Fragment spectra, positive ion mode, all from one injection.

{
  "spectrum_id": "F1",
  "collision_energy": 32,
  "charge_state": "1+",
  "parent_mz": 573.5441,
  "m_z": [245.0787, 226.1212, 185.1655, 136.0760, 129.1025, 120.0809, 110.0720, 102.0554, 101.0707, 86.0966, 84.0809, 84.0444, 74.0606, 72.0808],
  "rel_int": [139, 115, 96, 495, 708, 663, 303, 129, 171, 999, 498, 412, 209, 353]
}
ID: Small ions: 136.0760 C8H10NO+, 129.1025 C6H13N2O+, 120.0809 C8H10N+, 102.0554 C4H8NO2+, 101.0707 C4H9N2O+, 86.0966 C5H12N+, 84.0809 C5H10N+, 84.0444 C4H6NO+, 74.0606 C3H8NO+, 72.0808 C4H10N+. Possible markers: 136.0760 (tyrosine immonium), 120.0809 (phenylalanine immonium), 86.0966 (leucine or isoleucine immonium). No confident formula. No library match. The spectrum may be mixed. Retention 8.2 min.

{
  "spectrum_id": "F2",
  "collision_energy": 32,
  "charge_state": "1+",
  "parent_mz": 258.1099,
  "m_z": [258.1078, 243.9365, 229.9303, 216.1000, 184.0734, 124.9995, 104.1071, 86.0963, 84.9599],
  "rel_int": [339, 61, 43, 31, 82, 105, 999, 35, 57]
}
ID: Ranked ion formulas (unconfirmed): C8H21NO6P+ (score 0.76, explains 74%). Assuming C8H21NO6P+: assigned ions: 184.0734 C5H15NO4P+, 124.9995 C2H6O4P+, 104.1071 C5H14NO+. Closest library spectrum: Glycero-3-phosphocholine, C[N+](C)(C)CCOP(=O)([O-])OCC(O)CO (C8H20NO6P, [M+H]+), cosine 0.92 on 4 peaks; too weak to name it. Retention 8.2 min.

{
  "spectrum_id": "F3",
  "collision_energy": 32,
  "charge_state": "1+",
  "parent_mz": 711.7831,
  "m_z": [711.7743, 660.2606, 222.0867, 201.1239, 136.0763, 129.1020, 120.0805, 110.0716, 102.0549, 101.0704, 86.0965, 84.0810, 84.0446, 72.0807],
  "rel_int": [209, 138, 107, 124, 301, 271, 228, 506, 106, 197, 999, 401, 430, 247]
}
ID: Small ions: 136.0763 C8H10NO+, 129.1020 C6H13N2O+, 120.0805 C8H10N+, 110.0716 C5H8N3+, 102.0549 C4H8NO2+, 101.0704 C4H9N2O+, 86.0965 C5H12N+, 84.0810 C5H10N+, 84.0446 C4H6NO+, 72.0807 C4H10N+. Possible markers: 136.0763 (tyrosine immonium), 120.0805 (phenylalanine immonium), 110.0716 (histidine immonium). No confident formula. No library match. The spectrum may be mixed. Retention 8.2 min.

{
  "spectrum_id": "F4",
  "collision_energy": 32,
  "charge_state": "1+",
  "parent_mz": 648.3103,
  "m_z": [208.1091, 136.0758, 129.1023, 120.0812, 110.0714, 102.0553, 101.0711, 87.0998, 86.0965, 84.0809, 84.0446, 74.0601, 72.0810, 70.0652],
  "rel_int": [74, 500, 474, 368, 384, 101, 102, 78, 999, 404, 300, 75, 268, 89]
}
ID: Small ions: 136.0758 C8H10NO+, 129.1023 C6H13N2O+, 120.0812 C8H10N+, 110.0714 C5H8N3+, 102.0553 C4H8NO2+, 101.0711 C4H9N2O+, 86.0965 C5H12N+, 84.0809 C5H10N+, 84.0446 C4H6NO+, 74.0601 C3H8NO+, 72.0810 C4H10N+, 70.0652 C4H8N+. Possible markers: 136.0758 (tyrosine immonium), 120.0812 (phenylalanine immonium), 110.0714 (histidine immonium). No confident formula. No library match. The spectrum may be mixed. Retention 8.2 min.

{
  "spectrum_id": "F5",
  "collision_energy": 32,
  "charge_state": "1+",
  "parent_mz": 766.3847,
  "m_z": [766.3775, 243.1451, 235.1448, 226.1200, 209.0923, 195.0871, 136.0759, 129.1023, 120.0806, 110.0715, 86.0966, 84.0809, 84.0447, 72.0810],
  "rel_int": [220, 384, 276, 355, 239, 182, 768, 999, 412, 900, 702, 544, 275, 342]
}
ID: Small ions: 136.0759 C8H10NO+, 129.1023 C6H13N2O+, 120.0806 C8H10N+, 110.0715 C5H8N3+, 86.0966 C5H12N+, 84.0809 C5H10N+, 84.0447 C4H6NO+, 72.0810 C4H10N+. Possible markers: 136.0759 (tyrosine immonium), 120.0806 (phenylalanine immonium), 110.0715 (histidine immonium). No confident formula. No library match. The spectrum may be mixed. Retention 8.2 min.

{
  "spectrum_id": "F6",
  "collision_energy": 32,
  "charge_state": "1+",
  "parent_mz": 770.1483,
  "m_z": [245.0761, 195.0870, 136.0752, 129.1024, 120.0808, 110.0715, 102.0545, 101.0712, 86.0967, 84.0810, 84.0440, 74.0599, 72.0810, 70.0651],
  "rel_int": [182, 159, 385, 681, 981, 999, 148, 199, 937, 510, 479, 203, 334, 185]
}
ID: Small ions: 129.1024 C6H13N2O+, 120.0808 C8H10N+, 110.0715 C5H8N3+, 102.0545 C4H8NO2+, 101.0712 C4H9N2O+, 86.0967 C5H12N+, 84.0810 C5H10N+, 84.0440 C4H6NO+, 74.0599 C3H8NO+, 72.0810 C4H10N+, 70.0651 C4H8N+. Possible markers: 120.0808 (phenylalanine immonium), 110.0715 (histidine immonium), 86.0967 (leucine or isoleucine immonium). No confident formula. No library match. The spectrum may be mixed. Retention 8.2 min.

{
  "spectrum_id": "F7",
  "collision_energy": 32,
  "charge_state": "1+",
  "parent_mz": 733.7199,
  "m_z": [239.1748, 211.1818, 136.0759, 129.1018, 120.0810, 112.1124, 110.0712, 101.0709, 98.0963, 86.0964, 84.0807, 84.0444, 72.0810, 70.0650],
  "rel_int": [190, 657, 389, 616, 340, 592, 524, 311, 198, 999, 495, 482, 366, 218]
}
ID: Small ions: 136.0759 C8H10NO+, 120.0810 C8H10N+, 112.1124 C7H14N+, 110.0712 C5H8N3+, 101.0709 C4H9N2O+, 98.0963 C6H12N+, 86.0964 C5H12N+, 84.0807 C5H10N+, 84.0444 C4H6NO+, 72.0810 C4H10N+, 70.0650 C4H8N+. Possible markers: 136.0759 (tyrosine immonium), 120.0810 (phenylalanine immonium), 110.0712 (histidine immonium). No confident formula. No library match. The spectrum may be mixed. Retention 8.2 min.

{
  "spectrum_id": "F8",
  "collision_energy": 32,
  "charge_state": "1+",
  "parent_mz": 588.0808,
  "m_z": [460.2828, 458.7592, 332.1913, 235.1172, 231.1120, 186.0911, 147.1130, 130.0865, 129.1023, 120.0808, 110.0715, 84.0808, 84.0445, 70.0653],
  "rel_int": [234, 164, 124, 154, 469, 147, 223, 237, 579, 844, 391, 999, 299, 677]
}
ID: Small ions: 147.1130 C6H15N2O2+, 130.0865 C6H12NO2+, 129.1023 C6H13N2O+, 120.0808 C8H10N+, 110.0715 C5H8N3+, 84.0808 C5H10N+, 84.0445 C4H6NO+, 70.0653 C4H8N+. Possible markers: 120.0808 (phenylalanine immonium), 110.0715 (histidine immonium), 84.0808 (lysine or pipecolate immonium). No confident formula. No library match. The spectrum may be mixed. Retention 8.2 min.

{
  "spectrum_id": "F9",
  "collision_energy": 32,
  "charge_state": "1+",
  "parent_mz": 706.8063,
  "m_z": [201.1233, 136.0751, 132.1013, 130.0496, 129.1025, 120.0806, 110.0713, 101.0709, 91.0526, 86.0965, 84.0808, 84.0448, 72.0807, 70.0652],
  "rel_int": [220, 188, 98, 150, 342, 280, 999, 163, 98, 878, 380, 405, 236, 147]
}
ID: Small ions: 130.0496 C5H8NO3+, 129.1025 C6H13N2O+, 120.0806 C8H10N+, 110.0713 C5H8N3+, 101.0709 C4H9N2O+, 86.0965 C5H12N+, 84.0808 C5H10N+, 84.0448 C4H6NO+, 72.0807 C4H10N+, 70.0652 C4H8N+. Possible markers: 120.0806 (phenylalanine immonium), 110.0713 (histidine immonium), 86.0965 (leucine or isoleucine immonium). No confident formula. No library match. The spectrum may be mixed. Retention 8.2 min.

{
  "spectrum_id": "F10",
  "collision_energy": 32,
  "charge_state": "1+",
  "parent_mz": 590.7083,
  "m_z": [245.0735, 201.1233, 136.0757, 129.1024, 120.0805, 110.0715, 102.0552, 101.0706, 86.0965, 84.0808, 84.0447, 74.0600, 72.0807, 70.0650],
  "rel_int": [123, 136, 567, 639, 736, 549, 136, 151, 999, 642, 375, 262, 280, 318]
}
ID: Small ions: 136.0757 C8H10NO+, 129.1024 C6H13N2O+, 120.0805 C8H10N+, 110.0715 C5H8N3+, 102.0552 C4H8NO2+, 101.0706 C4H9N2O+, 86.0965 C5H12N+, 84.0808 C5H10N+, 84.0447 C4H6NO+, 74.0600 C3H8NO+, 72.0807 C4H10N+, 70.0650 C4H8N+. Possible markers: 136.0757 (tyrosine immonium), 120.0805 (phenylalanine immonium), 110.0715 (histidine immonium). No confident formula. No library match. Retention 8.2 min.

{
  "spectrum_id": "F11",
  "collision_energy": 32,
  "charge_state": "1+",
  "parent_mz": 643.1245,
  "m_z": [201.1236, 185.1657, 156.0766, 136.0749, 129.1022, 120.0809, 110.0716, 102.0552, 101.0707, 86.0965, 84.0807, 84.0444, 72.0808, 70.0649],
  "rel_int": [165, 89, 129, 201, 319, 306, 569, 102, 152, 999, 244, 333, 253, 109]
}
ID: Small ions: 156.0766 C6H10N3O2+, 129.1022 C6H13N2O+, 120.0809 C8H10N+, 110.0716 C5H8N3+, 102.0552 C4H8NO2+, 101.0707 C4H9N2O+, 86.0965 C5H12N+, 84.0807 C5H10N+, 84.0444 C4H6NO+, 72.0808 C4H10N+, 70.0649 C4H8N+. Possible markers: 120.0809 (phenylalanine immonium), 110.0716 (histidine immonium), 86.0965 (leucine or isoleucine immonium). No confident formula. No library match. Retention 8.2 min.

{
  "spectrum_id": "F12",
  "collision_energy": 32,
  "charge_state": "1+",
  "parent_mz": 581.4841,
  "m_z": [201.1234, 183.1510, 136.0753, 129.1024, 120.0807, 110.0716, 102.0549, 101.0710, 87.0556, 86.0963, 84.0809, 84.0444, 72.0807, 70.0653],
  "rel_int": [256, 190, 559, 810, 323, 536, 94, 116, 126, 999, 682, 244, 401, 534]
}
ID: Small ions: 129.1024 C6H13N2O+, 120.0807 C8H10N+, 110.0716 C5H8N3+, 102.0549 C4H8NO2+, 101.0710 C4H9N2O+, 87.0556 C3H7N2O+, 86.0963 C5H12N+, 84.0809 C5H10N+, 84.0444 C4H6NO+, 72.0807 C4H10N+, 70.0653 C4H8N+. Possible markers: 120.0807 (phenylalanine immonium), 110.0716 (histidine immonium), 86.0963 (leucine or isoleucine immonium). No confident formula. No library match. The spectrum may be mixed. Retention 8.2 min.

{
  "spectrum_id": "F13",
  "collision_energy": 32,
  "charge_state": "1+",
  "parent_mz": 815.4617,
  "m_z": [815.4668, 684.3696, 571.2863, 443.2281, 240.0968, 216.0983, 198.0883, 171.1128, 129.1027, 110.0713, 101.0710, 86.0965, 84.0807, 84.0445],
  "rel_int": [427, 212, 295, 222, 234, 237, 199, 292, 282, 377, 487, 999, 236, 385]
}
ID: C35H63N10O12+; most likely C35H62N10O12 as [M+H]+. No structure assigned. Estimated probability 0.89. Retention 8.3 min.
Peaks: m/z 84.0445 C4H6NO+ | m/z 84.0807 C5H10N+ | m/z 86.0965 C5H12N+ | m/z 101.0710 C4H9N2O+ | m/z 110.0713 C5H8N3+ | m/z 129.1027 C6H13N2O+ | m/z 171.1128 C8H15N2O2+ | m/z 198.0883 C8H12N3O3+ | m/z 216.0983 C8H14N3O4+ | m/z 240.0968 C8H12N6O3+• | m/z 571.2863 C27H43N2O11+ | m/z 815.4668 C35H63N10O12+ precursor

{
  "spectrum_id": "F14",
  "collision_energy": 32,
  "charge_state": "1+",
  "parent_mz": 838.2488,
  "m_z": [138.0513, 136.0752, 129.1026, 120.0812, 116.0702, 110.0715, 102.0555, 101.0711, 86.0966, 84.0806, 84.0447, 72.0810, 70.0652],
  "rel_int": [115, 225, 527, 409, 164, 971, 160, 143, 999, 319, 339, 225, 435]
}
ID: Small ions: 129.1026 C6H13N2O+, 120.0812 C8H10N+, 116.0702 C5H10NO2+, 110.0715 C5H8N3+, 102.0555 C4H8NO2+, 101.0711 C4H9N2O+, 86.0966 C5H12N+, 84.0806 C5H10N+, 84.0447 C4H6NO+, 72.0810 C4H10N+, 70.0652 C4H8N+. Possible markers: 120.0812 (phenylalanine immonium), 110.0715 (histidine immonium), 86.0966 (leucine or isoleucine immonium). No confident formula. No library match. Retention 8.3 min.

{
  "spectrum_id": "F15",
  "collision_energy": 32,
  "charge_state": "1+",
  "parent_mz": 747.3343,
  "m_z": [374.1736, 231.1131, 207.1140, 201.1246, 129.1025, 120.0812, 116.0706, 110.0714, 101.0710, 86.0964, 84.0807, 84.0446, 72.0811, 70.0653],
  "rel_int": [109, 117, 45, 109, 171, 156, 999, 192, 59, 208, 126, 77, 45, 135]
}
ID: Ion formula probably C38H47N6O10+. This ion alone may not settle the call. Estimated probability 0.86. The spectrum may be mixed. Retention 8.3 min.
Peaks: m/z 70.0653 C4H8N+ | m/z 72.0811 C4H10N+ | m/z 84.0446 C4H6NO+ | m/z 84.0807 C5H10N+ | m/z 86.0964 C5H12N+ | m/z 101.0710 C4H9N2O+ | m/z 110.0714 C5H8N3+ | m/z 116.0706 C5H10NO2+ | m/z 120.0812 C8H10N+ | m/z 129.1025 C6H13N2O+ | m/z 231.1131 C13H15N2O2+

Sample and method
Organism or sample type: Homo sapiens
Acquired on: Thermo Q Exactive HF-X Orbitrap
Birth outcome: Live birth
Material: seminal plasma
Clinical group: low semen quality
Sample: seminal quality: LSQ; chromatography: Reversed phase; Acquity UPLC HSS T3 C18 (100 x 2.1mm, 1.8um)
Dataset: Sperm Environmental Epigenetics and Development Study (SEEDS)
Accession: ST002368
